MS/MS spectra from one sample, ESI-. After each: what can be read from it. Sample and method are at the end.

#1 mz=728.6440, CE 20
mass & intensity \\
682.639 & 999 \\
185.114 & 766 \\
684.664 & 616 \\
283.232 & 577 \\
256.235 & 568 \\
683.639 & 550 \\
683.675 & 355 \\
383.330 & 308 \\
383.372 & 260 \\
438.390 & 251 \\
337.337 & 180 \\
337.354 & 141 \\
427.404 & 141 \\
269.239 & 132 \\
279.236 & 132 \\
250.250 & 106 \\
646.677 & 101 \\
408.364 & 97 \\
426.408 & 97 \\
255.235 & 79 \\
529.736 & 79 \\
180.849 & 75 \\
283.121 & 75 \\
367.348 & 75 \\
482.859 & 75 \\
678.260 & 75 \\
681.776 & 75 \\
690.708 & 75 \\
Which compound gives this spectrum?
The ion is C43H86NO7-. This scan alone may not settle the call. Retention time: 356 s.

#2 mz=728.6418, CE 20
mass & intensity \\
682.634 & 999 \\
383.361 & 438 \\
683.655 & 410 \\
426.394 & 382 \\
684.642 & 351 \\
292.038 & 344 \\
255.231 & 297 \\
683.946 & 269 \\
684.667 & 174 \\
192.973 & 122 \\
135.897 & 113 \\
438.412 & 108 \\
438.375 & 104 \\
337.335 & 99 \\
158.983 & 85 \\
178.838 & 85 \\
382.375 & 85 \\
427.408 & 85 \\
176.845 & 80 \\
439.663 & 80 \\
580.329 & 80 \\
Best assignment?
The ion is C43H86NO7-. Retention time: 357 s.

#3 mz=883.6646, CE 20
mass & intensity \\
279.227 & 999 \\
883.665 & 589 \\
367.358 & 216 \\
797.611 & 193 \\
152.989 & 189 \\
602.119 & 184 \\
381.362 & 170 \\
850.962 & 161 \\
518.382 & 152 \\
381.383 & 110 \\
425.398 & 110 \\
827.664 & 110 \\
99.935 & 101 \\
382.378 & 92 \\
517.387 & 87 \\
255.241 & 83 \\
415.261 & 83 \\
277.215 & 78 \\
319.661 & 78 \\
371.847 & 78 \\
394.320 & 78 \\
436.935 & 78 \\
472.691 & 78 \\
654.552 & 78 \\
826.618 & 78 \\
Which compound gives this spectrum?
Tentative composition C54H91O9-. This scan alone may not settle the call. Much of the strong signal is not assigned to this ion. Retention time: 361 s.

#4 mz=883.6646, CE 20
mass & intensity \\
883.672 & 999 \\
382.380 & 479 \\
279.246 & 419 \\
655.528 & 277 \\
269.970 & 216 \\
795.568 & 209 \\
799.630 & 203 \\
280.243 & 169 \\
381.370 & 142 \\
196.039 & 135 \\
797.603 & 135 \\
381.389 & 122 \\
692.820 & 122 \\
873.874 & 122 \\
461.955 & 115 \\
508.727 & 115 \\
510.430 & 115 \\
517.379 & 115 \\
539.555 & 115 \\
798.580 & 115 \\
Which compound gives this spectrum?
Tentative composition C54H91O9-. This scan alone may not settle the call. Retention time: 361 s.

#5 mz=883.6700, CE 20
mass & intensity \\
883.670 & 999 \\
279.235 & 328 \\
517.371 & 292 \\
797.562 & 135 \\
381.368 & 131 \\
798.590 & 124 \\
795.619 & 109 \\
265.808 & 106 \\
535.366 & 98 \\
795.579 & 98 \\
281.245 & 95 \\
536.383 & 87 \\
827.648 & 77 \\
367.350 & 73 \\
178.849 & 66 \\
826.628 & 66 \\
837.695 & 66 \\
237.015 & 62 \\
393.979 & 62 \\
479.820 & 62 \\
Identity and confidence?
Tentative composition C54H91O9-. This scan alone may not settle the call. Retention time: 362 s.

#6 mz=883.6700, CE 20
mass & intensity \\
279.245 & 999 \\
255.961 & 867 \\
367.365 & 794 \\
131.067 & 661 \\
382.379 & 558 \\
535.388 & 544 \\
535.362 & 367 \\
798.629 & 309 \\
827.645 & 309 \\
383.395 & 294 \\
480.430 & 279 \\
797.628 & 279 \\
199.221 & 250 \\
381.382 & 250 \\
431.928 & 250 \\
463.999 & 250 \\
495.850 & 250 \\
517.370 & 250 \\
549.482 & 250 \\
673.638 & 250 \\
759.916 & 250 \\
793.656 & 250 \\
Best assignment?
Tentative composition C54H91O9-. This scan alone may not settle the call. Retention time: 362 s.

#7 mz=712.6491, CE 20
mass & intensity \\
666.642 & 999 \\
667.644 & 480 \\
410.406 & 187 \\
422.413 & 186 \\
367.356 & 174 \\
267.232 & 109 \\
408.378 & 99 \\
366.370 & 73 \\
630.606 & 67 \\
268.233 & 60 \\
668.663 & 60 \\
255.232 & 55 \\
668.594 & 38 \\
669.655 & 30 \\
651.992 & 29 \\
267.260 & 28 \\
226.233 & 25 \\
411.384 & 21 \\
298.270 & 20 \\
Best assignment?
The ion is C43H86NO6-. Class: Sphingolipids. This scan alone may not settle the call. Retention time: 369 s.
Fragment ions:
666.642 C42H84NO4- (CH2O2 lost)
630.606 C38H80NO5- (C5H6O lost)
267.232 C17H31O2-
255.232 C16H31O2-

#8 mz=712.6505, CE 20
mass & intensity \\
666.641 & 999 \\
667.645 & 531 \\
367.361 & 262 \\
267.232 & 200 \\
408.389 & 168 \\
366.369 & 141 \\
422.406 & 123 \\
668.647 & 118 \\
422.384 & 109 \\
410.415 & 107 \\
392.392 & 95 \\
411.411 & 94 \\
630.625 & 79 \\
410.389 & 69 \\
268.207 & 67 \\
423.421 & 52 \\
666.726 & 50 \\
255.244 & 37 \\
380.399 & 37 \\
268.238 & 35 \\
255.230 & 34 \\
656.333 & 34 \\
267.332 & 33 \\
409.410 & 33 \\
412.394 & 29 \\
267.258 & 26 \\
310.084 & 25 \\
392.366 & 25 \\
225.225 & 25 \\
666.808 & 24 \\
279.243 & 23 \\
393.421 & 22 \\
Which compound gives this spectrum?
The ion is C43H86NO6-. Class: Sphingolipids. This scan alone may not settle the call. Retention time: 369 s.
Fragment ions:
666.641 C42H84NO4- (CH2O2 lost)
423.421 C28H55O2-
268.207 C19H26N-
267.232 C17H31O2-

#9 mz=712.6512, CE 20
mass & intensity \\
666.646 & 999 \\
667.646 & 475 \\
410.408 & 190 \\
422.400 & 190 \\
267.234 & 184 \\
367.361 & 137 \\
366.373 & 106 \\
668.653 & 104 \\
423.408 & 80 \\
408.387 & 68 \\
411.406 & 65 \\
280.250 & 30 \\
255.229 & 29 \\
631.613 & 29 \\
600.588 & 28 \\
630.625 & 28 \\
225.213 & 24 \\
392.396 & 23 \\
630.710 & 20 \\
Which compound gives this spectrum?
The ion is C43H86NO6-. Retention time: 370 s.

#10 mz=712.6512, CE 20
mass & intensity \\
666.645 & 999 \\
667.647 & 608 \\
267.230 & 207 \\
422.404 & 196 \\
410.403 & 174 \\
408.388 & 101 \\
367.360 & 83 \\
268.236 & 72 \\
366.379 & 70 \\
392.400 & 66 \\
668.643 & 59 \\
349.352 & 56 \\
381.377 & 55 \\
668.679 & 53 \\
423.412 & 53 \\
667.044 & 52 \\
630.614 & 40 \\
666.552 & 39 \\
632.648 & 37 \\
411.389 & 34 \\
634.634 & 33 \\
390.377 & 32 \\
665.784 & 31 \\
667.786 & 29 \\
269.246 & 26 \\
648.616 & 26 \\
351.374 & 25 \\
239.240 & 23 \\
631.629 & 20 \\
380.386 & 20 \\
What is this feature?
The ion is C43H86NO6-. This scan alone may not settle the call. Retention time: 370 s.

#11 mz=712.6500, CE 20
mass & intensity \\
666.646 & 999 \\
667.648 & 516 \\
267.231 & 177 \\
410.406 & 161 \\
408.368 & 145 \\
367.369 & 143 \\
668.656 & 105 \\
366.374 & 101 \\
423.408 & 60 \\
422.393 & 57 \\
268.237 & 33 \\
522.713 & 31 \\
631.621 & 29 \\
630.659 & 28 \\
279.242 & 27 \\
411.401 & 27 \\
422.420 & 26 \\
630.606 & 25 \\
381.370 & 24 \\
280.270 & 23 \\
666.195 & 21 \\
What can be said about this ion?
The ion is C43H86NO6-. This scan alone may not settle the call. Retention time: 370 s.

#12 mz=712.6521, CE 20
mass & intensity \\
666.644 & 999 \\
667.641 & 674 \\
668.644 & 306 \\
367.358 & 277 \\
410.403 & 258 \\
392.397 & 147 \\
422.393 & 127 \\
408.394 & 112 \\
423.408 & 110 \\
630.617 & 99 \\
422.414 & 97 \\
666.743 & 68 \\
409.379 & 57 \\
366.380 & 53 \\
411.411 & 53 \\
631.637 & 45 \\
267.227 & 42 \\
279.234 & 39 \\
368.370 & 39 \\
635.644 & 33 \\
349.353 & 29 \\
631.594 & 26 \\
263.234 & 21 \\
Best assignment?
The ion is C43H86NO6-. Retention time: 371 s.

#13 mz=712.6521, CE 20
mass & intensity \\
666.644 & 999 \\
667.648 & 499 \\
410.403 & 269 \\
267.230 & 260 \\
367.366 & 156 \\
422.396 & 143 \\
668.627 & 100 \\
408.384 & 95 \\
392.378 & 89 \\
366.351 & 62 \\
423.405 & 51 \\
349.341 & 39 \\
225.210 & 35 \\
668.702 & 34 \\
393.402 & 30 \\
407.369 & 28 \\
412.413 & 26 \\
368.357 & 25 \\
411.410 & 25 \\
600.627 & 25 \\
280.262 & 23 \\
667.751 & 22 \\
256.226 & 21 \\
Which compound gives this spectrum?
The ion is C43H86NO6-. Class: Sphingolipids. This scan alone may not settle the call. Retention time: 371 s.
Fragment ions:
666.644 C42H84NO4- (CH2O2 lost)
410.403 C26H52NO2-
408.384 C26H50NO2-

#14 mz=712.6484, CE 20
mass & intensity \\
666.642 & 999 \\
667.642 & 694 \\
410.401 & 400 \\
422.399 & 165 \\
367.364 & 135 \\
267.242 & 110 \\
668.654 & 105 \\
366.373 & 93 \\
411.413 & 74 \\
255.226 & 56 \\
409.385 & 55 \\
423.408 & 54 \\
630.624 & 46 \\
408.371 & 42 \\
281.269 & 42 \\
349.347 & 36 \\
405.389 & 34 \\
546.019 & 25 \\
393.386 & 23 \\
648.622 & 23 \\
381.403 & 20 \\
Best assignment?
The ion is C43H86NO6-. Class: Sphingolipids. This scan alone may not settle the call. Retention time: 371 s.
Fragment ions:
668.654 C42H86NO4- (CO2 lost)
666.642 C42H84NO4- (CH2O2 lost)
422.399 C27H52NO2-
410.401 C26H52NO2-
366.373 C24H48NO-

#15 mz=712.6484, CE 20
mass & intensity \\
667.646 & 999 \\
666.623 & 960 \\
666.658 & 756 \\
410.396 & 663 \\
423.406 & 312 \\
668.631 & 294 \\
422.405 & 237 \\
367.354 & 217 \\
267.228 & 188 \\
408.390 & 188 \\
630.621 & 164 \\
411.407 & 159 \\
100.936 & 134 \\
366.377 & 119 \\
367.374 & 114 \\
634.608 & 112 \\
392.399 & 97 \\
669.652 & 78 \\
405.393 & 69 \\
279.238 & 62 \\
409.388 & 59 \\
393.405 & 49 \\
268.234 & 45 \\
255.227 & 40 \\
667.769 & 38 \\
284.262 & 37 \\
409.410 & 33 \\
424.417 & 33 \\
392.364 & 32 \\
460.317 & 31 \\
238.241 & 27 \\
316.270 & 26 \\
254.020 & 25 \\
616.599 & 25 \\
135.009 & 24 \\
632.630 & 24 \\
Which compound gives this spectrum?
The ion is C43H86NO6-. This scan alone may not settle the call. Retention time: 372 s.

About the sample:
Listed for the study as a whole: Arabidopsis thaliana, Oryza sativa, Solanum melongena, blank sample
Instrument: Waters XEVO-G2QTOF
Dataset: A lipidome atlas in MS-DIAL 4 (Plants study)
